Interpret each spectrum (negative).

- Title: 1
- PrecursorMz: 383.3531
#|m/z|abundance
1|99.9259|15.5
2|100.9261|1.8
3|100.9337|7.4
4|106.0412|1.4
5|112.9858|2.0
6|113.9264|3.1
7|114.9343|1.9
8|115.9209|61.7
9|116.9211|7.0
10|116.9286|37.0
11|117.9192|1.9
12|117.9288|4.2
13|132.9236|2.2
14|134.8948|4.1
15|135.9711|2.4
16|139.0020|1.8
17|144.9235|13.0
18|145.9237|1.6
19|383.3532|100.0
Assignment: Composition C24H47O3-; not identified further. A better scan would help confirm this. Much of the strong signal is not assigned to this ion.

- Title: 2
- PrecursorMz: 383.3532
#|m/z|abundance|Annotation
1|335.3326|5.9|C23H43O- (loss of CH4O2)
2|337.3480|29.9|C23H45O- (loss of CH2O2)
3|383.3536|100.0|C24H47O3- precursor
Assignment: Composition C24H47O3-; not identified further. Class: Fatty Acyls. Confidence 1.00.

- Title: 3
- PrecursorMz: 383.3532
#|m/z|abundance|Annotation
1|335.3322|6.2|C23H43O- (loss of CH4O2)
2|337.3477|31.9|C23H45O- (loss of CH2O2)
3|383.3532|100.0|C24H47O3- precursor
Assignment: Composition C24H47O3-; not identified further. Class: Fatty Acyls. Confidence 1.00.

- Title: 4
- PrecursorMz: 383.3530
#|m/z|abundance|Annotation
1|335.3296|0.9|
2|337.3477|25.3|C23H45O- (loss of CH2O2)
3|383.3532|100.0|C24H47O3- precursor
Assignment: Composition C24H47O3-; not identified further. Class: Fatty Acyls. Confidence 1.00.

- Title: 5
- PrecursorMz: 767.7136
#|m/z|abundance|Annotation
1|337.3479|13.8|C23H45O-
2|383.3535|100.0|C24H47O3-
Assignment: Composition C48H95O6-; not identified further. Class: Fatty Acyls. Confidence 0.99.

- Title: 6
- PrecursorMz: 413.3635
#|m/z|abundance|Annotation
1|395.3524|2.9|
2|399.3477|83.1|C24H47O4- (loss of CH2)
3|400.3510|20.3|
4|401.3543|2.9|
5|413.3635|100.0|C25H49O4- precursor
Assignment: Likely formula C25H50O4 ([M-H]-, ion C25H49O4-). Confidence 0.78.

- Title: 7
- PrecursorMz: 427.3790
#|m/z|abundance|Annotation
1|72.9929|13.7|C2HO3-
2|75.0086|2.3|C2H3O3-
3|427.3795|100.0|C26H51O4- precursor
Assignment: Likely formula C26H52O4 ([M-H]-, ion C26H51O4-). Confidence 0.98.
Chance of each structure for C26H52O4 [M-H]-: 2,3-dihydroxyhexacosanoic acid, CCCCCCCCCCCCCCCCCCCCCCCC(O)C(O)C(=O)O: 0.35; 2-(2-hydroxytetracosoxy)acetic acid, CCCCCCCCCCCCCCCCCCCCCCC(O)COCC(=O)O: 0.09; 2,2-didodecoxyethene-1,1-diol, CCCCCCCCCCCCOC(OCCCCCCCCCCCC)=C(O)O: 0.04; 2-(1-octoxyhexadecoxy)acetic acid, CCCCCCCCCCCCCCCC(OCCCCCCCC)OCC(=O)O: 0.04; something else: 0.48

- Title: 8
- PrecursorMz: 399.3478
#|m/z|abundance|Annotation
1|72.9929|11.9|C2HO3-
2|75.0086|2.0|C2H3O3-
3|399.3481|100.0|C24H47O4- precursor
Assignment: Composition C24H47O4-; not identified further. Class: Fatty Acyls. Confidence 1.00.

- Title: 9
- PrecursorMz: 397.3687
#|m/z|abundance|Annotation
1|349.3479|5.8|C24H45O- (loss of CH4O2)
2|351.3637|29.4|C24H47O- (loss of CH2O2)
3|397.3692|100.0|C25H49O3- precursor
Assignment: Composition C25H49O3-; not identified further. Class: Fatty Acyls. Confidence 1.00.

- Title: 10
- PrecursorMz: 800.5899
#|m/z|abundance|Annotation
1|78.9590|52.8|
2|754.5844|100.0|C43H80NO9- (loss of CH2O2)
Assignment: Tentative composition C44H82NO11-. Confidence 0.72.

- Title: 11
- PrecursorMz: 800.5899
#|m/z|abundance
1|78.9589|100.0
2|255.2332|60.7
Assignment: Composition C44H82NO11-; not identified further. This ion alone may not settle the call. Much of the strong signal is not assigned to this ion.

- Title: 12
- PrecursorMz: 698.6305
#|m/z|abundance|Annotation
1|70.0296|2.2|C3H4NO-
2|74.0245|5.0|C2H4NO2-
3|75.0086|15.9|C2H3O3-
4|100.0404|5.8|C4H6NO2-
5|116.0353|2.1|C4H6NO3-
6|118.0511|17.4|C4H8NO3-
7|130.0510|12.9|C5H8NO3-
8|255.2329|2.1|C16H31O2-
9|267.2332|6.5|C17H31O2-
10|374.2915|45.9|C20H40NO5-
11|698.6314|100.0|C42H84NO6- precursor
Assignment: Tentative composition C42H84NO6-. Class: Sphingolipids. Confidence 0.86.

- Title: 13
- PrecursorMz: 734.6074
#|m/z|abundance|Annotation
1|61.9880|7.1|
2|74.0244|5.7|C2H4NO2-
3|75.0085|14.7|C2H3O3-
4|100.0405|5.6|C4H6NO2-
5|118.0511|18.3|C4H8NO3-
6|130.0511|13.7|C5H8NO3-
7|267.2335|6.5|C17H31O2-
8|374.2915|30.1|C20H40NO5-
9|698.6309|100.0|C42H84NO6- (loss of HCl)
10|734.6082|92.6|C42H85ClNO6- precursor
Assignment: Likely the lipid Cer 42:0;O5 (C42H85NO6, [M+Cl]-). Confidence 0.71.

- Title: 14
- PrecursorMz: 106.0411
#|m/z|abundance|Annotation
1|64.0190|15.2|C4H2N- (loss of CH2N2)
2|65.0142|16.7|C3HN2- (loss of C2H3N)
3|106.0412|100.0|C5H4N3- precursor
Assignment: Likely formula C5H5N3 ([M-H]-, ion C5H4N3-). Confidence 0.98.
Chance of each structure for C5H5N3 [M-H]-: 2-(1-aminoethylidene)propanedinitrile, CC(N)=C(C#N)C#N: 0.06; CC(CC#N)=NC#N (in silico): 0.05; something else: 0.89

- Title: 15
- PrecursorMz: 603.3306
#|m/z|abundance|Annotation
1|78.9589|100.0|O3P-
2|152.9960|38.0|C3H6O5P-
3|279.2332|20.0|C18H31O2-
Assignment: Tentative composition C30H52O10P-.

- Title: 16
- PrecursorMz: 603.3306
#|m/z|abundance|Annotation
1|78.9590|100.0|O3P-
2|152.9959|36.1|C3H6O5P-
3|279.2330|23.5|C18H31O2-
Assignment: Tentative composition C30H52O10P-.
